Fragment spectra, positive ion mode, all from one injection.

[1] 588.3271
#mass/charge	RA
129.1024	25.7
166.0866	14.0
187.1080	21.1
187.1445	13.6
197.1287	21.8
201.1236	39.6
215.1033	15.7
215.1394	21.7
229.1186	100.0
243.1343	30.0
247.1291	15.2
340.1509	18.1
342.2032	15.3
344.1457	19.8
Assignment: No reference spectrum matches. No confident formula. Fragments with one fitting formula: 166.0866 C9H12NO2+. Retention 3.2 min.

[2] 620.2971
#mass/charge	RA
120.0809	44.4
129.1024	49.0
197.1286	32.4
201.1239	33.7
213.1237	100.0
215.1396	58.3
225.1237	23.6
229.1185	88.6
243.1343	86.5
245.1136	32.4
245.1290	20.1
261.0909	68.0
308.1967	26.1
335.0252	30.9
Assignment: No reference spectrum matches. Formula candidates: C34H42N3O8+, score 0.21. Retention 2.8 min.

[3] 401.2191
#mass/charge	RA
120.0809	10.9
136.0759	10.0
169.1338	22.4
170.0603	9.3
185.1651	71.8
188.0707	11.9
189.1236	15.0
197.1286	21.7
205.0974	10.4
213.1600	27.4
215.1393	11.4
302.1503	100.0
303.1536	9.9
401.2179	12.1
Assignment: Ion formula probably C21H29N4O4+. Retention 2.9 min.
Peak assignments: 136.0759 C8H10NO+ | 169.1338 C9H17N2O+ | 170.0603 C11H8NO+ | 185.1651 C10H21N2O+ | 188.0707 C11H10NO2+ | 189.1236 C8H17N2O3+ | 197.1286 C10H17N2O2+ | 205.0974 C11H13N2O2+ | 213.1600 C11H21N2O2+ | 215.1393 C10H19N2O3+ | 302.1503 C16H20N3O3+ (C5H9NO lost) | 401.2179 precursor
Ranked candidates for C21H28N4O4 [M+H]+: CC(C)C(N)C(=O)N1CCCC1C(=O)NC(Cc1c[nH]c2ccccc12)C(=O)O: 0.29 | something else: 0.71

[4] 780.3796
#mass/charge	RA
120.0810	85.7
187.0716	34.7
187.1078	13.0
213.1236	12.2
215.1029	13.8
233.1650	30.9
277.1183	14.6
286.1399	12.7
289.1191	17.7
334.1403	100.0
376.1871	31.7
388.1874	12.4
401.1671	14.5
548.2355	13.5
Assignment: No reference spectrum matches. No confident formula. Retention 3.1 min.

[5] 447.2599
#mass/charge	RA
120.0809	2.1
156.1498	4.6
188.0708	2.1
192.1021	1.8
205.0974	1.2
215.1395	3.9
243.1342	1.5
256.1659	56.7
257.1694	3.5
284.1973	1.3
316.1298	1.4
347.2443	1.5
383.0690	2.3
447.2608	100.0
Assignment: Ion formula probably C23H35N4O5+. Retention 3.0 min.
Peak assignments: 156.1498 C8H18N3+ | 215.1395 C10H19N2O3+ | 256.1659 C12H22N3O3+ | 447.2608 precursor

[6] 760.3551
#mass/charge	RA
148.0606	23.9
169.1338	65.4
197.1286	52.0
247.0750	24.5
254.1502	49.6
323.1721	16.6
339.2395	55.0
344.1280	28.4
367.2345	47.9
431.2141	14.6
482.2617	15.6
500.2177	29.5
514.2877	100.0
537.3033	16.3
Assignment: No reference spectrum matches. No confident formula. Fragments with one fitting formula: 169.1338 C9H17N2O+, 148.0606 C5H10NO4+. Retention 2.8 min.

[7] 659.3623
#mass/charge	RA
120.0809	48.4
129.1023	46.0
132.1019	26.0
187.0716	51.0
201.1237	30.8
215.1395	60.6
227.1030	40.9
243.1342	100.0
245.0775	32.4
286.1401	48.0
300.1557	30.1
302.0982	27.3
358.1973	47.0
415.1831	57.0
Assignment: Ion formula probably C29H51N6O11+. Retention 3.1 min.
Peak assignments: 132.1019 C6H14NO2+ | 187.0716 C7H11N2O4+ | 201.1237 C9H17N2O3+ | 215.1395 C10H19N2O3+ | 227.1030 C10H15N2O4+ | 243.1342 C11H19N2O4+ | 286.1401 C12H20N3O5+ | 300.1557 C13H22N3O5+ | 302.0982 C11H16N3O7+ | 358.1973 C16H28N3O6+ | 415.1831 C17H27N4O8+

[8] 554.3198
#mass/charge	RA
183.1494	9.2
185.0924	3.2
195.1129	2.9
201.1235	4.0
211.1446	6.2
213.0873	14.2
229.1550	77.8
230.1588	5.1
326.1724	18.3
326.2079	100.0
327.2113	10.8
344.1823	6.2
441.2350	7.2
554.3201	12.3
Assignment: C26H44N5O8+; most likely C26H43N5O8 as [M+H]+. No structure assigned. Retention 3.1 min.
Peak assignments: 183.1494 C10H19N2O+ | 201.1235 C9H17N2O3+ | 211.1446 C11H19N2O2+ | 213.0873 C9H13N2O4+ | 229.1550 C11H21N2O3+ | 326.1724 C15H24N3O5+ | 326.2079 C16H28N3O4+ | 344.1823 C15H26N3O6+ | 441.2350 C20H33N4O7+ | 554.3201 precursor
Ranked candidates for C26H43N5O8 [M+H]+: CCC(C)C(NC(=O)C1CCCN1C(=O)C1CCCN1C(=O)C(NC(=O)C(N)CC(=O)O)C(C)CC)C(=O)O (in silico): 0.08 | CCC(C)C(NC(=O)C(N)CC(=O)O)C(=O)N1CCCC1C(=O)N1CCCC1C(=O)NC(CC(C)C)C(=O)O (in silico): 0.03 | something else: 0.89

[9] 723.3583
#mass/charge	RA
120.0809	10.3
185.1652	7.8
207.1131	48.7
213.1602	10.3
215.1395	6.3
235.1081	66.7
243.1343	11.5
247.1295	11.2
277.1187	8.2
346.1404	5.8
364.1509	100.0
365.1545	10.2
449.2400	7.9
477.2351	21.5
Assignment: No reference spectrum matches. No confident formula. Retention 3.1 min.

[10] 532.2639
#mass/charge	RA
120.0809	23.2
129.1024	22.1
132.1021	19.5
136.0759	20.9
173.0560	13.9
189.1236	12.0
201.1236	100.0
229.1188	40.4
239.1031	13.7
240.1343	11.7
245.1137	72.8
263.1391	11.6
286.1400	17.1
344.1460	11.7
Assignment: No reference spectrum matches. No confident formula. Fragments with one fitting formula: 173.0560 C6H9N2O4+, 136.0759 C8H10NO+, 132.1021 C6H14NO2+. Retention 2.8 min.

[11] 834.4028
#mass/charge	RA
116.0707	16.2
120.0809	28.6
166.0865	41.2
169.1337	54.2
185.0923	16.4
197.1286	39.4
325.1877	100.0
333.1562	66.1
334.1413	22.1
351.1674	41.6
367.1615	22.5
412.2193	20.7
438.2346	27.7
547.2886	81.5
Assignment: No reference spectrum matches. No confident formula. Fragments with one fitting formula: 169.1337 C9H17N2O+, 166.0865 C9H12NO2+, 116.0707 C5H10NO2+. Retention 2.8 min.

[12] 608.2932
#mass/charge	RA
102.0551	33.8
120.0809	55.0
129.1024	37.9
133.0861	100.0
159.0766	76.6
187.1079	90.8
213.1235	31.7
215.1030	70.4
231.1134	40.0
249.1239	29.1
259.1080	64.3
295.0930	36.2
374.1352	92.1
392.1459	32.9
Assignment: Ion formula probably C28H42N5O10+. Retention 3.0 min.
Peak assignments: 102.0551 C4H8NO2+ | 133.0861 C6H13O3+ | 159.0766 C6H11N2O3+ | 187.1079 C8H15N2O3+ | 213.1235 C10H17N2O3+ | 215.1030 C9H15N2O4+ | 231.1134 C13H15N2O2+ | 249.1239 C13H17N2O3+ | 259.1080 C14H15N2O3+ | 295.0930 C13H15N2O6+ | 374.1352 C18H20N3O6+ | 392.1459 C18H22N3O7+

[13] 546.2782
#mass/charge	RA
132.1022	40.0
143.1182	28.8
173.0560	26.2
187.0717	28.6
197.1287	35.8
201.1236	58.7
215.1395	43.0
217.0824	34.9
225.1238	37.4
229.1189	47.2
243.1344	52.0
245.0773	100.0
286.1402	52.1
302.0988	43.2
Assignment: C23H40N5O10+; most likely C23H39N5O10 as [M+H]+. No structure assigned. A better scan would help confirm this. Retention 2.7 min.
Peak assignments: 132.1022 C6H14NO2+ | 143.1182 C7H15N2O+ | 173.0560 C6H9N2O4+ | 187.0717 C7H11N2O4+ | 197.1287 C10H17N2O2+ | 201.1236 C9H17N2O3+ | 215.1395 C10H19N2O3+ | 217.0824 C8H13N2O5+ | 225.1238 C11H17N2O3+ | 229.1189 C10H17N2O4+ | 243.1344 C11H19N2O4+ | 245.0773 C9H13N2O6+ | 286.1402 C12H20N3O5+ | 302.0988 C11H16N3O7+

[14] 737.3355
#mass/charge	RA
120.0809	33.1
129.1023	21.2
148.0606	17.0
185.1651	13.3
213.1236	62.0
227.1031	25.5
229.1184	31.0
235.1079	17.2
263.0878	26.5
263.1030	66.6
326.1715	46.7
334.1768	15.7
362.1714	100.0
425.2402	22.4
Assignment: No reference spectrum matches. No confident formula. Fragments with one fitting formula: 148.0606 C5H10NO4+. Retention 3.1 min.

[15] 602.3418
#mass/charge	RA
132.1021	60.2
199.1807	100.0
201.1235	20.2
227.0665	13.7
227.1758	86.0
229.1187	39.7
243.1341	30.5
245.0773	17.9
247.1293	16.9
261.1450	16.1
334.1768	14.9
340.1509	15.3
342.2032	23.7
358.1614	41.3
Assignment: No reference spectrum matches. Formula candidates: C30H49N3NaO8+, score 0.11. Fragments with one fitting formula: 132.1021 C6H14NO2+. Retention 3.0 min.

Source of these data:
Organism or sample type: Bacillus sp. BK100
Acquired on: Q Exactive
Study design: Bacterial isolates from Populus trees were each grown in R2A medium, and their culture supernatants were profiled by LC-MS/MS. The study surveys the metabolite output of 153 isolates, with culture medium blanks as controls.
Medium: R2A
Method: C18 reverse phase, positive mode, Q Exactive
Strain: Bacillus sp. BK100
Extract: methanol-water (1:1)
Material: culture supernatant
Data set: Populus trees 153 microbial isolates
Keywords: Populus tree, Plant-microbiome
